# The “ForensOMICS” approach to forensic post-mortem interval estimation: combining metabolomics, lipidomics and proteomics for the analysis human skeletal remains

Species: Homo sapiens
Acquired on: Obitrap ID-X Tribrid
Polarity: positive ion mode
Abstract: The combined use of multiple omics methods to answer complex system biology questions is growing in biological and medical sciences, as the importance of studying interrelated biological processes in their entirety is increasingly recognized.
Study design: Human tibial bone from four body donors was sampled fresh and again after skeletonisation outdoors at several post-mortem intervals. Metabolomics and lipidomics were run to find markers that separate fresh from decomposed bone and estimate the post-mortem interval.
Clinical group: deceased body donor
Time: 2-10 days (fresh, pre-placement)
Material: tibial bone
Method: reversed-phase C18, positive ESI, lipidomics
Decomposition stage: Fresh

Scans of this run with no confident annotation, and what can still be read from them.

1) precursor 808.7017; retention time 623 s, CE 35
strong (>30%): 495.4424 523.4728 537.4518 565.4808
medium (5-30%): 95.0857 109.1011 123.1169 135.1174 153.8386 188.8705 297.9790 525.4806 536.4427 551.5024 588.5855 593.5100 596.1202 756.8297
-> Low-mass fragments fit 135.1174 C10H15+, 123.1169 C9H15+, 109.1011 C8H13+, 95.0857 C7H11+.

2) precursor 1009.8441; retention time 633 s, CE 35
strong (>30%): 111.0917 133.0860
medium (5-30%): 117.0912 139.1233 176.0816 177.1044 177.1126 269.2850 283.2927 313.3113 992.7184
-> Low-mass fragments fit 139.1233 C8H15N2+, 117.0912 C6H13O2+, 111.0917 C6H11N2+.

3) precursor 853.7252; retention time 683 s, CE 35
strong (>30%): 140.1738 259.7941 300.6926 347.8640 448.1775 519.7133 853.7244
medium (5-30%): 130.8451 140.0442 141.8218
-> Best ion formula, uncertain: C55H97O6+. This ion alone may not settle the call. Much of the strong signal is not assigned to this ion.

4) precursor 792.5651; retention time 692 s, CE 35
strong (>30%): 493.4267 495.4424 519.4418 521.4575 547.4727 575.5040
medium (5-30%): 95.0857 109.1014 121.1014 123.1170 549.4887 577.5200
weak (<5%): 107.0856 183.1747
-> Low-mass fragments fit 123.1170 C9H15+, 121.1014 C9H13+, 109.1014 C8H13+, 95.0857 C7H11+. The spectrum may be mixed.

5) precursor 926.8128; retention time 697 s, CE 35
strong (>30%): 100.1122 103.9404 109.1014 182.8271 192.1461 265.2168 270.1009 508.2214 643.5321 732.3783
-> Best ion formula, uncertain: C59H106NO6+. The selected precursor is its M+2 isotope peak.

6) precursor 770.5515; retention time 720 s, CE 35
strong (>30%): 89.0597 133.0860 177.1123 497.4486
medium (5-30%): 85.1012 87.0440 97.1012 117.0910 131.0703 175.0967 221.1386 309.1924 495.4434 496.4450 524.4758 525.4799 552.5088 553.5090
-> Low-mass fragments fit 131.0703 C6H11O3+, 117.0910 C6H13O2+, 97.1012 C7H13+, 89.0597 C4H9O2+, 87.0440 C4H7O2+, 85.1012 C6H13+. The spectrum may be mixed.

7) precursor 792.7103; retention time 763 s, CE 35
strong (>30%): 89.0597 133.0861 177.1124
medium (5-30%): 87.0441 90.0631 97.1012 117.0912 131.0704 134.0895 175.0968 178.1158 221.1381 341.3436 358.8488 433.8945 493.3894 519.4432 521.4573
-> Best ion formula, uncertain: C49H94NO6+.
Annotated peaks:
  87.0441 C4H7O2+
  97.1012 C7H13+
  117.0912 C6H13O2+
  131.0704 C6H11O3+
  175.0968 C8H15O4+
  493.3894 C30H53O5+
  519.4432 C33H59O4+
  521.4573 C33H61O4+

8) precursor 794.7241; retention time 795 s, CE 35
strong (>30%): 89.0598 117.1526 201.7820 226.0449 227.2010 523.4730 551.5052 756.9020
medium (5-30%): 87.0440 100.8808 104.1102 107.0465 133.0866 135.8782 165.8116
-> Ion C49H96NO6+, likely [M+NH4]+ of C49H92O6; structure open. Estimated probability 0.86.
Annotated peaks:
  87.0440 C4H7O2+
  227.2010 C14H27O2+
  523.4730 C33H63O4+
  551.5052 C35H67O4+

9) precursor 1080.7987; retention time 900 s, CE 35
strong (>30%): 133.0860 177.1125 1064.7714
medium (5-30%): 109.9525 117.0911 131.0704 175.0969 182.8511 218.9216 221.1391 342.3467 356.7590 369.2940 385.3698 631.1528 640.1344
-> Best ion formula, uncertain: C54H114NO19+. Estimated probability 0.86.
Annotated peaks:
  117.0911 C6H13O2+
  131.0704 C6H11O3+
  175.0969 C8H15O4+
  221.1391 C10H21O5+
  385.3698 C27H47N+•
  1064.7714 C53H110NO19+
